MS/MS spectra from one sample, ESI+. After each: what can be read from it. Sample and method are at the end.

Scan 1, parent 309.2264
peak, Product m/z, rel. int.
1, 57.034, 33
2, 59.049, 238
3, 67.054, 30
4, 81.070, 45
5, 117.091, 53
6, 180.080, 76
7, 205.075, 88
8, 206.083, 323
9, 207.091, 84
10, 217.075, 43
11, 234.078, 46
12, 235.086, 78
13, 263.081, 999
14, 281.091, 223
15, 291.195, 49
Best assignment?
Tentative composition C15H33O6+. Some main peaks are unassigned, so the spectrum may be mixed. tR 5.0 min.

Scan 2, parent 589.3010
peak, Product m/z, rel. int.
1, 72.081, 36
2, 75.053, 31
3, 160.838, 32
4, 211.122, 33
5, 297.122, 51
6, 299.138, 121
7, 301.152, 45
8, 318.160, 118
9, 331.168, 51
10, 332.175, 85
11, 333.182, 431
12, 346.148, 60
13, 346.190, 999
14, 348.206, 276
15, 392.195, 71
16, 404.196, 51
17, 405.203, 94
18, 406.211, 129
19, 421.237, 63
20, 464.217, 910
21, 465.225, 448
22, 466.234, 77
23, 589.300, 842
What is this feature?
C33H41N4O6+; most likely C33H40N4O6 as [M+H]+. No structure assigned. Likely class: Tetrapyrroles and derivatives. (p = 0.85). tR 5.4 min.
Assigned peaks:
297.122 = C17H17N2O3+
299.138 = C17H19N2O3+
318.160 = C20H20N3O+
332.175 = C21H22N3O+
333.182 = C21H23N3O+•
346.190 = C22H24N3O+
348.206 = C22H26N3O+
392.195 = C23H26N3O3+ loss of C10H15NO3
404.196 = C24H26N3O3+ loss of C9H15NO3
406.211 = C24H28N3O3+ loss of C9H13NO3
464.217 = C26H30N3O5+ loss of C7H11NO
589.300 = C33H41N4O6+ precursor
Chance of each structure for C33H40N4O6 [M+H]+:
CC=C1C(=CC2=NC(=Cc3[nH]c(CC4NC(=O)C(CC)=C4C)c(C)c3CCC(=O)O)C(CCC(=O)O)=C2C)NC(=O)C1C (in silico), p=10%
something else, p=90%

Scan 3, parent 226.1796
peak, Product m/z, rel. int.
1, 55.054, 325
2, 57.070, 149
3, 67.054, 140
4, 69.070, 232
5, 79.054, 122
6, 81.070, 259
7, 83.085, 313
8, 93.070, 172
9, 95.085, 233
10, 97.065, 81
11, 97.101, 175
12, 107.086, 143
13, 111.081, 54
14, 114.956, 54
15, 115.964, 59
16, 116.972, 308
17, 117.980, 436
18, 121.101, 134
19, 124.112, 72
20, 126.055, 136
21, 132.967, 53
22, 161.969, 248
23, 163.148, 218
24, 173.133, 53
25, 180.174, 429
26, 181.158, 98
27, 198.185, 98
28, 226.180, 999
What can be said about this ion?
Tentative composition C13H24NO2+. (p = 0.81). tR 5.4 min.
Assigned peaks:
55.054 = C4H7+ loss of C9H17NO2
57.070 = C4H9+ loss of C9H15NO2
67.054 = C5H7+ loss of C8H17NO2
69.070 = C5H9+ loss of C8H15NO2
79.054 = C6H7+ loss of C7H17NO2
81.070 = C6H9+ loss of C7H15NO2
83.085 = C6H11+ loss of C7H13NO2
93.070 = C7H9+ loss of C6H15NO2
95.085 = C7H11+ loss of C6H13NO2
97.065 = C6H9O+ loss of C7H15NO
97.101 = C7H13+ loss of C6H11NO2
107.086 = C8H11+ loss of C5H13NO2
111.081 = C7H11O+ loss of C6H13NO
121.101 = C9H13+ loss of C4H11NO2
124.112 = C8H14N+ loss of C5H10O2
126.055 = C6H8NO2+ loss of C7H16
163.148 = C12H19+ loss of CH5NO2
173.133 = C13H17+ loss of 2 H2O + NH3
180.174 = C12H22N+ loss of CH2O2
181.158 = C12H21O+ loss of CH3NO
198.185 = C12H24NO+ loss of CO
226.180 = C13H24NO2+ precursor
Chance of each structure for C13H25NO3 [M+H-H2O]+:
13-amino-13-oxotridecanoic acid, NC(=O)CCCCCCCCCCCC(=O)O (in silico), p=11%
something else, p=89%

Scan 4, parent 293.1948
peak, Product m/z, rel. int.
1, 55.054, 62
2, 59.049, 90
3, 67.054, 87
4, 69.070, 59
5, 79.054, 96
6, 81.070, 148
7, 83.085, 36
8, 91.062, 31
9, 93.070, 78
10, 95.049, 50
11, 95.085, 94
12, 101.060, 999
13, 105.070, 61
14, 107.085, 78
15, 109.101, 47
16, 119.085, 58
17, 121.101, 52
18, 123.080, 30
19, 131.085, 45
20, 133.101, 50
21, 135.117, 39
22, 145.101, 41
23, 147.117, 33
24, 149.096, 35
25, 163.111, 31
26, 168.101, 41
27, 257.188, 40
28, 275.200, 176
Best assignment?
Tentative composition C14H29O6+. (p = 0.88). tR 5.3 min.
Assigned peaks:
55.054 = C4H7+
59.049 = C3H7O+
67.054 = C5H7+
69.070 = C5H9+
79.054 = C6H7+
81.070 = C6H9+
93.070 = C7H9+
95.049 = C6H7O+ loss of C8H22O5
95.085 = C7H11+ loss of C7H18O6
101.060 = C5H9O2+ loss of C9H20O4
105.070 = C8H9+ loss of C6H20O6
107.085 = C8H11+ loss of C6H18O6
109.101 = C8H13+ loss of C6H16O6
119.085 = C9H11+ loss of C5H18O6
121.101 = C9H13+ loss of C5H16O6
131.085 = C10H11+ loss of C4H18O6
133.101 = C10H13+ loss of C4H16O6
145.101 = C11H13+ loss of C3H16O6

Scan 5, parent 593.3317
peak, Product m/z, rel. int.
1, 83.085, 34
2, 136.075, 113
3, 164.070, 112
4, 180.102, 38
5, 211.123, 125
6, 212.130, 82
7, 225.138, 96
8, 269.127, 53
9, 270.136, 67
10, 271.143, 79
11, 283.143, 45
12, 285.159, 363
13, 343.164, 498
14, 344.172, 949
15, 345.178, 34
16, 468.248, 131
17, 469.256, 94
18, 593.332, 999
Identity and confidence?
C33H45N4O6+; most likely C33H44N4O6 as [M+H]+. No structure assigned. Likely class: Tetrapyrroles and derivatives. (p = 0.74). tR 4.9 min.
Assigned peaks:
136.075 = C8H10NO+
164.070 = C9H10NO2+
180.102 = C10H14NO2+
211.123 = C14H15N2+
225.138 = C15H17N2+
269.127 = C16H17N2O2+
271.143 = C16H19N2O2+
283.143 = C17H19N2O2+
285.159 = C17H21N2O2+
343.164 = C19H23N2O4+
344.172 = C19H24N2O4+•
468.248 = C26H34N3O5+ loss of C7H11NO
593.332 = C33H45N4O6+ precursor
Chance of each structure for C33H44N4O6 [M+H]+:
CCC1=C(C)C(CC2=NC(=Cc3[nH]c(CC4NC(=O)C(C)C4CC)c(C)c3CCC(=O)O)C(CCC(=O)O)=C2C)NC1=O (in silico), p=17%
something else, p=83%

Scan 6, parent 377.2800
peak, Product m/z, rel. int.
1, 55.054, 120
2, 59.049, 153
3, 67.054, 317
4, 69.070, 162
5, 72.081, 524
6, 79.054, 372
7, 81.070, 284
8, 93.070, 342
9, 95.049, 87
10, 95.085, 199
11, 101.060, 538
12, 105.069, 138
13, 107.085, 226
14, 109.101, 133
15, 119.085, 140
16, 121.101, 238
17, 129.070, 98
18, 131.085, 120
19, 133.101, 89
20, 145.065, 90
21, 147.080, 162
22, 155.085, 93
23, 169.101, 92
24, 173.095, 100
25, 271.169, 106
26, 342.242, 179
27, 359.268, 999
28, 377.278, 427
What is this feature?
Tentative composition C22H37N2O3+. The call may need more than this one scan. (p = 0.53). tR 5.3 min.
Assigned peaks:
55.054 = C4H7+
59.049 = C3H7O+
67.054 = C5H7+
69.070 = C5H9+
72.081 = C4H10N+
79.054 = C6H7+
81.070 = C6H9+
93.070 = C7H9+
95.049 = C6H7O+
95.085 = C7H11+
101.060 = C5H9O2+
105.069 = C8H9+
107.085 = C8H11+
109.101 = C8H13+
119.085 = C9H11+
121.101 = C9H13+
129.070 = C10H9+
131.085 = C10H11+
133.101 = C10H13+
145.065 = C10H9O+
147.080 = C10H11O+
155.085 = C12H11+
169.101 = C13H13+
173.095 = C12H13O+
342.242 = C22H32NO2+ loss of H2O + NH3
359.268 = C22H35N2O2+ loss of H2O
377.278 = C22H37N2O3+ precursor

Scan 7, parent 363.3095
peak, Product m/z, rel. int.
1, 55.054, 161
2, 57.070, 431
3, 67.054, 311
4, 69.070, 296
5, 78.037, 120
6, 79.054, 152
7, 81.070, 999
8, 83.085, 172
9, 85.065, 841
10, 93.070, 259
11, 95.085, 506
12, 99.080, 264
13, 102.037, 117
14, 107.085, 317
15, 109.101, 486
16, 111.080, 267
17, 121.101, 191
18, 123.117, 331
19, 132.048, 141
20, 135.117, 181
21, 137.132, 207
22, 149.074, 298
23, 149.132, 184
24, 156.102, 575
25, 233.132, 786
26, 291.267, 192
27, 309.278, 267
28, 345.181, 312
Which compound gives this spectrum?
Tentative composition C20H43O5+. (p = 0.54). tR 5.1 min.
Assigned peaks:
55.054 = C4H7+
57.070 = C4H9+
67.054 = C5H7+
69.070 = C5H9+
79.054 = C6H7+
81.070 = C6H9+
83.085 = C6H11+
85.065 = C5H9O+
93.070 = C7H9+
95.085 = C7H11+
99.080 = C6H11O+
107.085 = C8H11+
109.101 = C8H13+
111.080 = C7H11O+
121.101 = C9H13+
123.117 = C9H15+
135.117 = C10H15+
137.132 = C10H17+
149.132 = C11H17+
291.267 = C20H35O+ loss of H8O4
309.278 = C20H37O2+ loss of 3 H2O

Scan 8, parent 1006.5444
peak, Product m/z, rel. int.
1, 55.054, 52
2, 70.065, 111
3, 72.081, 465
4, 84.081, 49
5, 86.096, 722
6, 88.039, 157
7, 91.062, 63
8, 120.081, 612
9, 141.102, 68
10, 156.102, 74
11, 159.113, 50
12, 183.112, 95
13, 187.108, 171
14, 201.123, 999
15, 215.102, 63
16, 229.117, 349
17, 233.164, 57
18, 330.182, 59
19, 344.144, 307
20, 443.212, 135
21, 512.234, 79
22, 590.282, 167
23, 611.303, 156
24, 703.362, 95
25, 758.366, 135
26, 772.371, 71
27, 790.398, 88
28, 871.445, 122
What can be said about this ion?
C47H76N9O15+; most likely C47H75N9O15 as [M+H]+. No structure assigned. (p = 0.71). tR 5.1 min.
Assigned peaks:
55.054 = C4H7+
70.065 = C4H8N+
72.081 = C4H10N+
84.081 = C5H10N+
86.096 = C5H12N+
88.039 = C3H6NO2+
120.081 = C8H10N+
141.102 = C7H13N2O+
156.102 = C8H14NO2+
159.113 = C7H15N2O2+
183.112 = C9H15N2O2+
187.108 = C8H15N2O3+
201.123 = C9H17N2O3+
215.102 = C9H15N2O4+
229.117 = C10H17N2O4+
233.164 = C14H21N2O+
330.182 = C18H24N3O3+
344.144 = C14H22N3O7+
758.366 = C31H52N9O13+
871.445 = C43H63N6O13+ loss of C4H13N3O2

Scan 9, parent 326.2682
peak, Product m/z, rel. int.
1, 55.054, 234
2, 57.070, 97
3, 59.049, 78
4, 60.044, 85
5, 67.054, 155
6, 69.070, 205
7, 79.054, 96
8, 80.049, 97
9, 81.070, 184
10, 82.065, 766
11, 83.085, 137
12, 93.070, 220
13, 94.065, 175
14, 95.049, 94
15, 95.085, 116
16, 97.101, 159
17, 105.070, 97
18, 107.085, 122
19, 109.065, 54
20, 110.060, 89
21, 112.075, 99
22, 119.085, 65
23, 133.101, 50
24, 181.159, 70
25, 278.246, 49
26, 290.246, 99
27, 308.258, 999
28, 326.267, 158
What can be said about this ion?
Tentatively the lipid SPB 19:3;O3 (C19H35NO3, [M+H]+). (p = 0.75). tR 5.0 min.
Assigned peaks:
55.054 = C4H7+
57.070 = C4H9+
59.049 = C3H7O+
60.044 = C2H6NO+
67.054 = C5H7+
69.070 = C5H9+
79.054 = C6H7+
80.049 = C5H6N+
81.070 = C6H9+
82.065 = C5H8N+
83.085 = C6H11+
93.070 = C7H9+
94.065 = C6H8N+
95.049 = C6H7O+
95.085 = C7H11+
97.101 = C7H13+
105.070 = C8H9+
107.085 = C8H11+
109.065 = C7H9O+
110.060 = C6H8NO+
112.075 = C6H10NO+
119.085 = C9H11+
133.101 = C10H13+ loss of C9H23NO3
181.159 = C12H21O+ loss of C7H15NO2
278.246 = C18H32NO+ loss of CH4O2
308.258 = C19H34NO2+ loss of H2O
326.267 = C19H36NO3+ precursor

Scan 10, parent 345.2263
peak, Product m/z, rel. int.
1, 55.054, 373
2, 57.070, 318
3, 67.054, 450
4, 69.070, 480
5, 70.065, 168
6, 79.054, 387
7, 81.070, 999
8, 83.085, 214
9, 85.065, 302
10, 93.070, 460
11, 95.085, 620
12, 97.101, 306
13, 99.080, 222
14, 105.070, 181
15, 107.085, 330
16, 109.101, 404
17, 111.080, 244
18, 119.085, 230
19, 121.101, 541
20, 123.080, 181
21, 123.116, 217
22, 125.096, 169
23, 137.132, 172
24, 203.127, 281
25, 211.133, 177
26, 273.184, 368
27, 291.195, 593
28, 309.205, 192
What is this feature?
Mass differences fit 2 H2O to 309.205, 3 H2O to 291.195. By mass alone: 137.132 C10H17+, 125.096 C8H13O+, 123.116 C9H15+, 123.080 C8H11O+, 121.101 C9H13+, 119.085 C9H11+, 111.080 C7H11O+, 109.101 C8H13+, 107.085 C8H11+, 105.070 C8H9+, 99.080 C6H11O+, 97.101 C7H13+, 95.085 C7H11+, 93.070 C7H9+, 85.065 C5H9O+, 83.085 C6H11+, 81.070 C6H9+, 79.054 C6H7+, 70.065 C4H8N+, 69.070 C5H9+, 67.054 C5H7+, 57.070 C4H9+, 55.054 C4H7+. tR 5.2 min.

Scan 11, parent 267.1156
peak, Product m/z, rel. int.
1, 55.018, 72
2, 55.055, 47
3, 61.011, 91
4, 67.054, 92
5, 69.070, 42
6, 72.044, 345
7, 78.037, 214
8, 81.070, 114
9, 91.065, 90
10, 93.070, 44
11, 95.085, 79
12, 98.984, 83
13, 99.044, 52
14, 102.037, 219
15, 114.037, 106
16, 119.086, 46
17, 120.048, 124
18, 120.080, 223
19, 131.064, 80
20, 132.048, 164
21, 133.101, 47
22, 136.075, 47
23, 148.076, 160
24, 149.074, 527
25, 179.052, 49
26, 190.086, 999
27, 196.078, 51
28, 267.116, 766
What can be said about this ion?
[M+H]+ of C13H18N2O2S, probably 3-[(2-phenylacetyl)amino]-N-(2-sulfanylethyl)propanamide, O=C(CCNC(=O)Cc1ccccc1)NCCS. (p = 0.72). tR 5.1 min.
Assigned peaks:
55.018 = C3H3O+
55.055 = C4H7+
61.011 = C2H5S+
67.054 = C5H7+
69.070 = C5H9+ loss of C8H10N2O2S
72.044 = C3H6NO+ loss of C10H13NOS
78.037 = C2H8NS+ loss of C11H11NO2
81.070 = C6H9+ loss of C7H10N2O2S
93.070 = C7H9+ from *Cc1ccccc1
95.085 = C7H11+ loss of C6H8N2O2S
99.044 = C5H7O2+ loss of C8H12N2S
102.037 = C4H8NS+ loss of C9H11NO2
114.037 = C5H8NS+ loss of C8H11NO2
119.086 = C9H11+ loss of C4H8N2O2S
120.048 = C4H10NOS+ from *CC(=O)NCCS
120.080 = C8H10N+ loss of C5H9NO2S
131.064 = C5H11N2S+ loss of C8H8O2
132.048 = C5H10NOS+ from *CCC(=O)NCCS
133.101 = C10H13+ loss of C3H6N2O2S
136.075 = C8H10NO+ from *NC(=O)Cc1ccccc1
148.076 = C9H10NO+ from *CNC(=O)Cc1ccccc1
149.074 = C5H13N2OS+ from *NCCC(=O)NCCS
179.052 = C10H11OS+ loss of C3H8N2O
190.086 = C11H12NO2+ from *C(=O)CCNC(=O)Cc1ccccc1
196.078 = C10H14NOS+ loss of C3H5NO
267.116 = C13H19N2O2S+ precursor
Chance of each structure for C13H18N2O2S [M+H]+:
3-[(2-phenylacetyl)amino]-N-(2-sulfanylethyl)propanamide, O=C(CCNC(=O)Cc1ccccc1)NCCS, p=72%
something else, p=28%

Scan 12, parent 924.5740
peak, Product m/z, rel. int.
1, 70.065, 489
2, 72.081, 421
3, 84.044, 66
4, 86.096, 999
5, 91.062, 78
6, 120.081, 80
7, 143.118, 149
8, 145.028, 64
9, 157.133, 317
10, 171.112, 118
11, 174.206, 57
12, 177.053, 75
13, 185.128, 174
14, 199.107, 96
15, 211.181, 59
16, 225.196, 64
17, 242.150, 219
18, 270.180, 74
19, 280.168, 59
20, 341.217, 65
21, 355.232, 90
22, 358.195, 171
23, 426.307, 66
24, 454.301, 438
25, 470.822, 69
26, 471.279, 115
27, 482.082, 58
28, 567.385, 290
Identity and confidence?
By mass alone: 171.112 C8H15N2O2+, 157.133 C8H17N2O+, 143.118 C7H15N2O+, 120.081 C8H10N+, 86.096 C5H12N+, 84.044 C4H6NO+, 72.081 C4H10N+, 70.065 C4H8N+. tR 5.1 min.

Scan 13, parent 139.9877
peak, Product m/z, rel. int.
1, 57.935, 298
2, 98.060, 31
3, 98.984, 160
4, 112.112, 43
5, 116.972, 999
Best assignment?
Reads as inorganic or metal-containing ion. (p = 0.80). tR 5.3 min.

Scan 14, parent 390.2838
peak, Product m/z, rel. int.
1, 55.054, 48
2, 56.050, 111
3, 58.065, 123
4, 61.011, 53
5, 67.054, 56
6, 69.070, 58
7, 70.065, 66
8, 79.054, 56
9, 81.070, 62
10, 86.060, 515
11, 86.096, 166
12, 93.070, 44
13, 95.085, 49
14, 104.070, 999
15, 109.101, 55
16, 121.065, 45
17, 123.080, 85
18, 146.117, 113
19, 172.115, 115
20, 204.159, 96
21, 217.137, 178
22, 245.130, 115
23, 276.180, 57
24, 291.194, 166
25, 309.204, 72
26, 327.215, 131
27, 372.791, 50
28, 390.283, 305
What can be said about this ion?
Tentative composition C20H40NO6+. A better scan would help confirm this. (p = 0.73). tR 4.9 min.
Assigned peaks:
55.054 = C4H7+
56.050 = C3H6N+
58.065 = C3H8N+
67.054 = C5H7+
69.070 = C5H9+
70.065 = C4H8N+
79.054 = C6H7+
81.070 = C6H9+
86.060 = C4H8NO+
86.096 = C5H12N+
93.070 = C7H9+
95.085 = C7H11+
104.070 = C4H10NO2+
109.101 = C8H13+
121.065 = C8H9O+
123.080 = C8H11O+
146.117 = C7H16NO2+
204.159 = C10H22NO3+ loss of C10H18O3
276.180 = C13H26NO5+ loss of C7H14O
291.194 = C18H27O3+ loss of C2H13NO3
309.204 = C18H29O4+ loss of C2H11NO2
327.215 = C18H31O5+ loss of C2H9NO
390.283 = C20H40NO6+ precursor

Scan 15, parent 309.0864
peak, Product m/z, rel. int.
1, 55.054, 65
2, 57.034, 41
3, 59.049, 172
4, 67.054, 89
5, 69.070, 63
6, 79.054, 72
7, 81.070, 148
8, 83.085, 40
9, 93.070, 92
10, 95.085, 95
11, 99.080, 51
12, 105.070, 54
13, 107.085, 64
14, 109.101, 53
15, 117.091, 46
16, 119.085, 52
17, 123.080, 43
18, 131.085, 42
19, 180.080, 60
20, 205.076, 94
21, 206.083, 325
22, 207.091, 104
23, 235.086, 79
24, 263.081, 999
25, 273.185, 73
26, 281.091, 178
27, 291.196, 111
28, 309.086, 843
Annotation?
[M+H]+ of C17H12N2O4, probably Flazin, O=C(O)c1cc2c([nH]c3ccccc32)c(-c2ccc(CO)o2)n1. Likely class: Harmala alkaloids. (p = 0.72). tR 5.1 min.
Assigned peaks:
57.034 = C3H5O+
67.054 = C5H7+
79.054 = C6H7+
180.080 = C13H10N+ loss of C4H3NO4
205.076 = C14H9N2+ loss of C3H4O4
206.083 = C14H10N2+•
207.091 = C14H11N2+ loss of C3H2O4
235.086 = C15H11N2O+ loss of C2H2O3
263.081 = C16H11N2O2+ loss of CH2O2
281.091 = C16H13N2O3+ loss of CO
309.086 = C17H13N2O4+ precursor
Chance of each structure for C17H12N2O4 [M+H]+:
Flazin, O=C(O)c1cc2c([nH]c3ccccc32)c(-c2ccc(CO)o2)n1, p=72%
something else, p=28%

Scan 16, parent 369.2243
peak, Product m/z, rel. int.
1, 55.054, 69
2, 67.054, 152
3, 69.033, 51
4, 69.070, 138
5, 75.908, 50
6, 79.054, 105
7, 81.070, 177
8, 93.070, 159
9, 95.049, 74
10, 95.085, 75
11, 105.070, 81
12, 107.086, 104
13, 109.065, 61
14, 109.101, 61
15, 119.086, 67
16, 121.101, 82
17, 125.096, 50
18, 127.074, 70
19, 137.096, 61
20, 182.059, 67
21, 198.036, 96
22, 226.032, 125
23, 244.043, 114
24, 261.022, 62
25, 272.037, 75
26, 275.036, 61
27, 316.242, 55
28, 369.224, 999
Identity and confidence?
Tentative composition C18H34NaO6+. (p = 0.65). tR 5.4 min.
Assigned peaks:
55.054 = C4H7+
67.054 = C5H7+
69.033 = C4H5O+
69.070 = C5H9+
79.054 = C6H7+
81.070 = C6H9+
93.070 = C7H9+
95.049 = C6H7O+
95.085 = C7H11+
105.070 = C8H9+
107.086 = C8H11+
109.065 = C7H9O+
109.101 = C8H13+
119.086 = C9H11+
121.101 = C9H13+
125.096 = C8H13O+
127.074 = C7H11O2+
137.096 = C9H13O+
369.224 = C18H34NaO6+ precursor

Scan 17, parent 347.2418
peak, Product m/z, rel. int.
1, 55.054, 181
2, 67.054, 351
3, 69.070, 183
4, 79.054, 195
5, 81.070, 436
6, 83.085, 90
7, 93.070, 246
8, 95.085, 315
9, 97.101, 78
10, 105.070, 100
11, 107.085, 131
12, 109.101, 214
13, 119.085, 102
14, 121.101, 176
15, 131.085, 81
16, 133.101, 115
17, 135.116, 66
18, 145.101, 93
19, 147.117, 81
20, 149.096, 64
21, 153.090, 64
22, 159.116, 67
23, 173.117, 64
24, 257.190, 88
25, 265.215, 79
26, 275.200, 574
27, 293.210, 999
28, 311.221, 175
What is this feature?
C18H35O6+; most likely C18H34O6 as [M+H]+. No structure assigned. Likely class: Fatty Acyls. (p = 0.98). tR 5.3 min.
Assigned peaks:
55.054 = C4H7+
67.054 = C5H7+
69.070 = C5H9+
79.054 = C6H7+
81.070 = C6H9+
83.085 = C6H11+
93.070 = C7H9+
95.085 = C7H11+
97.101 = C7H13+
105.070 = C8H9+
107.085 = C8H11+
109.101 = C8H13+
119.085 = C9H11+
121.101 = C9H13+
131.085 = C10H11+
133.101 = C10H13+
135.116 = C10H15+
145.101 = C11H13+
147.117 = C11H15+
149.096 = C10H13O+ loss of C8H22O5
153.090 = C9H13O2+ loss of C9H22O4
159.116 = C12H15+ loss of C6H20O6
173.117 = C9H17O3+ loss of C9H18O3
257.190 = C18H25O+ loss of H10O5
265.215 = C17H29O2+ loss of CH6O4
275.200 = C18H27O2+ loss of H8O4
293.210 = C18H29O3+ loss of 3 H2O
311.221 = C18H31O4+ loss of 2 H2O
Chance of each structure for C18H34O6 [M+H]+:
Phloionic acid, O=C(O)CCCCCCCC(O)C(O)CCCCCCCC(=O)O, p=30%
something else, p=70%

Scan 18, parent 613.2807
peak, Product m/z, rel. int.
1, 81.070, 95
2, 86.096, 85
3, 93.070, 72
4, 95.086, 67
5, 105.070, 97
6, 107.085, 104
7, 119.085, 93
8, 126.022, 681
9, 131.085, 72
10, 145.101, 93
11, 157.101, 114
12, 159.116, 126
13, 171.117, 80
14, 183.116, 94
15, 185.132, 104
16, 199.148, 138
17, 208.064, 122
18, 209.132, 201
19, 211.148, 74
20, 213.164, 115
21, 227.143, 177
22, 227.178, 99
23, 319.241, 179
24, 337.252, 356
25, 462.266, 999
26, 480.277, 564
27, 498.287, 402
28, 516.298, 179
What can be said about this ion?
[M+NH4]+ of C26H45NO10S2; a weak lead is 3-Sulfocholyltaurine, CC(CCC(=O)NCCS(=O)(=O)O)C1CCC2C3C(O)CC4CC(OS(=O)(=O)O)CCC4(C)C3CC(O)C12C or something close to it. Likely class: Steroids and steroid derivatives. (p = 0.52). tR 5.0 min.
Assigned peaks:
81.070 = C6H9+
86.096 = C5H12N+
93.070 = C7H9+
95.086 = C7H11+
105.070 = C8H9+
107.085 = C8H11+
119.085 = C9H11+
126.022 = C2H8NO3S+
131.085 = C10H11+
145.101 = C11H13+
157.101 = C12H13+
159.116 = C12H15+
171.117 = C13H15+
183.116 = C14H15+
185.132 = C14H17+
199.148 = C15H19+
208.064 = C7H14NO4S+
211.148 = C16H19+
213.164 = C16H21+
227.143 = C16H19O+
516.298 = C26H46NO7S+ loss of H3NO3S
Chance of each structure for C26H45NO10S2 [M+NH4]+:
3-Sulfocholyltaurine, CC(CCC(=O)NCCS(=O)(=O)O)C1CCC2C3C(O)CC4CC(OS(=O)(=O)O)CCC4(C)C3CC(O)C12C, p=26%
CC(CCC(=O)NCCS(=O)(=O)O)C1CCC2C3C(OS(=O)(=O)O)CC4CC(O)CCC4(C)C3CC(O)C12C, p=16%
something else, p=58%

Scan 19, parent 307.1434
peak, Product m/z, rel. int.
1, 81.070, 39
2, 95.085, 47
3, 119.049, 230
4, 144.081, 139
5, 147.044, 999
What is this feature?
Tentatively O=C(C=Cc1ccc(O)cc1)NCCc1c[nH]c2ccccc12 (C19H18N2O2, [M+H]+). Likely class: Indoles and derivatives. (p = 0.55). tR 5.3 min.
Assigned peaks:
95.085 = C7H11+
119.049 = C8H7O+ loss of C11H12N2O
144.081 = C10H10N+ loss of C9H9NO2
147.044 = C9H7O2+ loss of C10H12N2
Chance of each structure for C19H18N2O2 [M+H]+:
O=C(C=Cc1ccc(O)cc1)NCCc1c[nH]c2ccccc12, p=55%
O=C(C=Cc1ccc(O)cc1)NCCc1cc2ccccc2[nH]1, p=3%
something else, p=42%

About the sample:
Organism: Mus musculus
Acquired on: Q Exactive
Material: feces
Extract: 70% methanol
Project: BAAT knockout mouse metabolome
Repository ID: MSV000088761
